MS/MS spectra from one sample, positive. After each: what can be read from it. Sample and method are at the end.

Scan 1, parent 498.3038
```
187.148  22% C14H19+
233.154  20% C15H21O2+
245.153  20% C16H21O2+
297.221  25%
303.159  27%
309.185  41%
315.232  100% C21H31O2+
323.201  23%
325.215  22%
327.195  29%
339.230  29%
351.195  26% C23H27O3+
357.240  26%
367.225  24% C24H31O3+
369.205  45% C23H29O4+
375.253  46% C23H35O4+
385.236  33% C24H33O4+
403.248  23% C24H35O5+
```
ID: C26H44NO8+; most likely C26H40O8 as [M+NH4]+. No structure assigned. Confidence 0.84. Eluted at 4.4 min.

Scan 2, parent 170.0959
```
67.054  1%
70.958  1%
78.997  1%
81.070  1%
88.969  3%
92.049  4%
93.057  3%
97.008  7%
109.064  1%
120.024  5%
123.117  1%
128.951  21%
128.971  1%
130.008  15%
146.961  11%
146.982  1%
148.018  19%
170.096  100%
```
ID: Ion formula probably C12H12N+. Eluted at 4.4 min.

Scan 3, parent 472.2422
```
126.091  13% C7H12NO+
180.102  16% C10H14NO2+
242.239  2%
269.128  14% C16H17N2O2+
287.139  43% C16H19N2O3+
302.139  3%
304.156  3%
311.139  3%
312.124  3%
329.149  40% C18H21N2O4+
330.132  18%
345.145  3%
346.151  11% C18H22N2O5+•
347.159  100% C18H23N2O5+
394.213  4%
412.223  28% C23H30N3O4+
453.389  2%
472.244  42% C25H34N3O6+ precursor
```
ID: C25H34N3O6+; most likely C25H33N3O6 as [M+H]+. No structure assigned. Class: Tetrapyrroles and derivatives. Confidence 0.89. Eluted at 4.5 min.

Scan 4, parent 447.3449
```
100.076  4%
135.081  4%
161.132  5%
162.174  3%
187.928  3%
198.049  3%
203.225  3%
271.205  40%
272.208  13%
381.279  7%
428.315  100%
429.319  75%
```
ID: Ion formula probably C28H47O4+. A better scan would help confirm this. Some main peaks are unassigned, so the spectrum may be mixed. Eluted at 4.5 min.

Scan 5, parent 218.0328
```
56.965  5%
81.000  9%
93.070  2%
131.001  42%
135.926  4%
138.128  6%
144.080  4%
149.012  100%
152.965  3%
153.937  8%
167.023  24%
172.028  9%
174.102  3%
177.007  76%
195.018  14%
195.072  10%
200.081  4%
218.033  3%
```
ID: Reads as metal adduct ion. Confidence 0.84. Eluted at 4.5 min.

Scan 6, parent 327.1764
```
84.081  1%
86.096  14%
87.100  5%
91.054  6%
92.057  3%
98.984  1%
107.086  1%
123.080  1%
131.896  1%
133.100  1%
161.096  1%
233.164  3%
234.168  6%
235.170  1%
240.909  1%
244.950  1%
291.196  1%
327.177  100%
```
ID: Fragments with one fitting formula: 123.080 C8H11O+, 107.086 C8H11+, 91.054 C7H7+, 86.096 C5H12N+, 84.081 C5H10N+. No confident formula. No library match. Eluted at 4.5 min.

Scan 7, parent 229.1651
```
57.034  10% C3H5O+
85.028  13% C4H5O2+
93.070  18% C7H9+
95.085  81% C7H11+
109.101  40% C8H13+
113.060  9% C6H9O2+
113.964  18%
115.086  13% C5H11N2O+
119.085  28%
131.974  9%
137.096  38%
155.029  11%
155.107  100%
164.984  79%
173.039  9%
188.000  30%
199.008  12%
209.060  70%
```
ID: The ion is C10H21N4O2+. A better scan would help confirm this. Confidence 0.97. Eluted at 4.5 min.
Possible structures for C5H10N2O [2M+H]+ (probability): N-Nitrosopiperidine (NPIP), O=NN1CCCCC1: 0.15; 1,3-Dimethyl-2-imidazolidinone, CN1CCN(C)C1=O: 0.06; something else: 0.79

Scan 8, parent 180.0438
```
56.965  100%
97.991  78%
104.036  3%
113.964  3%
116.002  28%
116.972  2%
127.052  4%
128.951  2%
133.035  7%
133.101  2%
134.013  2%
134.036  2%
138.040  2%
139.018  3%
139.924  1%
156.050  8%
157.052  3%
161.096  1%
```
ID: Likely calcium adduct ion: CaC6H10N3O+. Confidence 0.94. Eluted at 4.5 min.

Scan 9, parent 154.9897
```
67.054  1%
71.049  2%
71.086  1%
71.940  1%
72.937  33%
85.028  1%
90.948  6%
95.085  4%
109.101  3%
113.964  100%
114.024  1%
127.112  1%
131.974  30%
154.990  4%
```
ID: Reads as inorganic or metal-containing ion. Confidence 0.80. Eluted at 4.5 min.

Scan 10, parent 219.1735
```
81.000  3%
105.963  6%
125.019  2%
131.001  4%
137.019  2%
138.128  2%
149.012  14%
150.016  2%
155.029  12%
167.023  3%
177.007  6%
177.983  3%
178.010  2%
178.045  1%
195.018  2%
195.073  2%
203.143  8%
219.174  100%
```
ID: Ion formula probably C15H23O+. Another ion of the same compound would help confirm this. Eluted at 4.5 min.

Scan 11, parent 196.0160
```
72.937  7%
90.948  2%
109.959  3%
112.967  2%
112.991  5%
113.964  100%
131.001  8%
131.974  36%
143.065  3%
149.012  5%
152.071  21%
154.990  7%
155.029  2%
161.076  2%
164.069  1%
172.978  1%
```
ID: Likely iron adduct ion: FeC6H10N3O+. Confidence 0.86. Eluted at 4.6 min.

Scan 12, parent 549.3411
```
299.175  34% C18H23N2O2+
300.183  100% C18H24N2O2+•
424.259  11% C25H34N3O3+
425.266  13% C25H35N3O3+•
549.341  8% C32H45N4O4+ precursor
```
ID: C32H45N4O4+; most likely C32H44N4O4 as [M+H]+. No structure assigned. Class: Tetrapyrroles and derivatives. A better scan would help confirm this. Confidence 0.89. Eluted at 4.6 min.

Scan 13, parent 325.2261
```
84.081  7% C5H10N+
86.096  100% C5H12N+
91.054  51% C7H7+ benzyl/tropylium
133.101  7% C10H13+
135.117  7% C10H15+
147.117  10% C11H15+
161.096  7% C11H13O+
175.112  10% C12H15O+
189.127  6% C13H17O+
227.179  7% C17H23+
233.165  43% C14H21N2O+
237.164  8% C18H21+
255.174  19% C18H23O+
272.200  10% C18H26NO+
273.184  29%
290.211  13%
291.195  7%
325.226  11% C21H29N2O+ precursor
```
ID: Likely Denatonium, CC[N+](CC)(CC(=O)Nc1c(C)cccc1C)Cc1ccccc1 (C21H29N2O, [M]+). Confidence 0.83. Eluted at 4.6 min.
Possible structures for C21H29N2O [M]+ (probability): Denatonium, CC[N+](CC)(CC(=O)Nc1c(C)cccc1C)Cc1ccccc1: 0.83; something else: 0.17

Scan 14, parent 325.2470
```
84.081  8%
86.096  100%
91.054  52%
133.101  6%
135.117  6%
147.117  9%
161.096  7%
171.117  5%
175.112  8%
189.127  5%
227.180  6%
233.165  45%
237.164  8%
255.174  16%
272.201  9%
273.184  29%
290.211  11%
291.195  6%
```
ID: Precursor loses H2O + NH3 to 290.211. Fragments with one fitting formula: 147.117 C11H15+, 135.117 C10H15+, 133.101 C10H13+, 91.054 C7H7+, 86.096 C5H12N+, 84.081 C5H10N+. Ranked ion formulas (unconfirmed): C18H33N2O3+ (67% of fragment height). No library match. Eluted at 4.6 min.

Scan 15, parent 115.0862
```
56.050  3% C3H6N+
58.065  22% C3H8N+
87.092  14% C4H11N2+
115.087  100% C5H11N2O+ precursor
```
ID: Tentatively 1,3-Dimethyl-2-imidazolidinone, CN1CCN(C)C1=O (C5H10N2O, [M+H]+). Confidence 0.68. Eluted at 4.6 min.
Possible structures for C5H10N2O [M+H]+ (probability): 1,3-Dimethyl-2-imidazolidinone, CN1CCN(C)C1=O: 0.68; 1-methylpiperazin-2-one, CN1CCNCC1=O: 0.07; something else: 0.25

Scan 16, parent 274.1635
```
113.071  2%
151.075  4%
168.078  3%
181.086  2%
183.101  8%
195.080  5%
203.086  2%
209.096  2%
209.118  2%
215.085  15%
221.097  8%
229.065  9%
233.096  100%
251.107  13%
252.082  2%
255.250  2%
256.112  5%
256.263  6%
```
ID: Ion formula probably C13H24NO5+. Another ion of the same compound would help confirm this. Some main peaks are unassigned, so the spectrum may be mixed. Eluted at 4.6 min.

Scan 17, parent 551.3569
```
126.091  2%
180.101  1%
300.182  2%
301.191  35% C18H25N2O2+
426.274  100% C25H36N3O3+
551.358  19% C32H47N4O4+ precursor
```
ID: Tentatively COC1CN(C)C(=O)c2cc(NC(=O)NC3CCCCC3)ccc2OCC(C)N(CCc2ccccc2)CC1C (C32H46N4O4, [M+H]+). A better scan would help confirm this. Confidence 0.54. Eluted at 4.6 min.
Possible structures for C32H46N4O4 [M+H]+ (probability): COC1CN(C)C(=O)c2cc(NC(=O)NC3CCCCC3)ccc2OCC(C)N(CCc2ccccc2)CC1C: 0.54; something else: 0.46

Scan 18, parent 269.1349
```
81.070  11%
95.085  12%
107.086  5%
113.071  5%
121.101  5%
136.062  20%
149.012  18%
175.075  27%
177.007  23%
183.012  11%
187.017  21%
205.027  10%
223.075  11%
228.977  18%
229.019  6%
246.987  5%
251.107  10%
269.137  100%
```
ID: Ion formula probably C12H22NaO5+. The call may need more than this one scan. Eluted at 4.6 min.

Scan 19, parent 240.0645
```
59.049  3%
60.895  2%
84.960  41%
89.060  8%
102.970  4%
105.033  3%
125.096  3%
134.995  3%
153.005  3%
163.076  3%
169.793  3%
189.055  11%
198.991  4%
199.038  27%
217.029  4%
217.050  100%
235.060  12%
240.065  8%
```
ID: Likely calcium adduct ion: CaC8H14N3O3+. Confidence 0.84. Eluted at 4.7 min.

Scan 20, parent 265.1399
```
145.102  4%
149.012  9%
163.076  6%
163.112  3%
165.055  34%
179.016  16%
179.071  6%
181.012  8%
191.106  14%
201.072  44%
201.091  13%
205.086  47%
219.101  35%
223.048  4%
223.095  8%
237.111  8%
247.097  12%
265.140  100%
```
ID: Ion formula probably C13H22NaO4+. Another ion of the same compound would help confirm this. Eluted at 4.7 min.

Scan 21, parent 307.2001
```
58.974  3%
67.055  4%
81.070  4%
83.085  4%
90.007  3%
95.086  4%
109.101  5% C8H13+
122.096  21% C8H12N+
126.091  6% C7H12NO+
164.108  7% C10H14NO+
182.117  100% C10H16NO2+
209.062  4%
243.091  8%
247.180  17% C15H23N2O+
261.101  6%
265.139  5%
272.286  4%
289.181  6%
```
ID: C17H27N2O3+; most likely C17H26N2O3 as [M+H]+. No structure assigned. A better scan would help confirm this. Confidence 0.75. Eluted at 4.7 min.

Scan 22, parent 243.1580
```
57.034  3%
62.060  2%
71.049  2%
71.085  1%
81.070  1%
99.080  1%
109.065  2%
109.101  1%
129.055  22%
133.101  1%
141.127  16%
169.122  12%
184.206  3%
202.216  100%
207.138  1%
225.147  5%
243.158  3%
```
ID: The ion is C13H23O4+. A better scan would help confirm this. Some main peaks are unassigned, so the spectrum may be mixed. Eluted at 4.7 min.

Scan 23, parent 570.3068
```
70.065  9% C4H8N+
105.953  1%
155.933  1%
161.096  5% C11H13O+
161.132  5% C12H17+
165.091  2%
178.122  2%
196.133  3%
212.001  3%
255.211  7% C19H27+
273.221  30% C19H29O+
383.294  28% C26H39O2+
401.306  2%
412.320  24% C27H42NO2+
430.331  100% C27H44NO3+
472.345  9%
490.352  26% C29H48NO5+
510.287  8% C27H44NO6S+
```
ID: C29H48NO8S+; most likely C29H47NO8S as [M+H]+. No structure assigned. Class: Steroids and steroid derivatives. Confidence 0.85. Eluted at 4.7 min.

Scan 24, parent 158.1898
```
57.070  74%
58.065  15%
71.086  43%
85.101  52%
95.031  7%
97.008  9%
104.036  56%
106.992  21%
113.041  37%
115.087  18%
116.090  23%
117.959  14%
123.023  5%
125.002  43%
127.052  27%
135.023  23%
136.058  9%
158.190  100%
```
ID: The ion is C10H24N+. Eluted at 4.7 min.

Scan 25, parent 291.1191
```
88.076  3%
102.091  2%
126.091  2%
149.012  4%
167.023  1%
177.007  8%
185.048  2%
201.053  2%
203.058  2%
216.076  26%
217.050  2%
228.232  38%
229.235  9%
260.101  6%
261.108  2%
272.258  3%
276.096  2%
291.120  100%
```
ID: Ion formula probably C14H20NaO5+. Eluted at 4.7 min.

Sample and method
Species: Pan troglodytes
MS platform: Q Exactive
Preparation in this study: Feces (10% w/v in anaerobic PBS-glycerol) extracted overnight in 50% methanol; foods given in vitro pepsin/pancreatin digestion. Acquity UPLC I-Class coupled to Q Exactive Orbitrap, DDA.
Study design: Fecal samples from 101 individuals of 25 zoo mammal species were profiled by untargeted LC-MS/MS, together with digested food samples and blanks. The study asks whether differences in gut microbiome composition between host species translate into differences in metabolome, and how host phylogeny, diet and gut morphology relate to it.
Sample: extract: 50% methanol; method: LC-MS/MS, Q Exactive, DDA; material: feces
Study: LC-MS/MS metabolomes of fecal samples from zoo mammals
